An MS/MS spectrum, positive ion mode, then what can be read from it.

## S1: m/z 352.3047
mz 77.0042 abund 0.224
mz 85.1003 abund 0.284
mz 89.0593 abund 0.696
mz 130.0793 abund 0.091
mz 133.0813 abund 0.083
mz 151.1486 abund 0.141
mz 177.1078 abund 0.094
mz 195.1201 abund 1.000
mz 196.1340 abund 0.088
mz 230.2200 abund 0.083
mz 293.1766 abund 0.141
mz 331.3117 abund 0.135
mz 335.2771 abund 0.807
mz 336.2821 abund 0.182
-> Best ion formula, uncertain: C18H42NO5+. This scan alone may not settle the call. Eluted at 351 s.
Assigned peaks: 335.2771: C18H39O5+ | 151.1486: C11H19+ | 85.1003: C6H13+
Chance of each structure for C18H38O5 [M+NH4]+: 27% 2-[2-[2-(2-decoxyethoxy)ethoxy]ethoxy]ethanol, CCCCCCCCCCOCCOCCOCCOCCO | 73% something else

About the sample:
Species: Homo sapiens
Acquired on: maXis
Study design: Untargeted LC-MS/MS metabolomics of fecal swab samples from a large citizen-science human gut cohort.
Clinical group: unhealthy (not otherwise specified)
Extract: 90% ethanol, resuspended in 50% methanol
Material: feces
Study: AmericanGut3K dataset
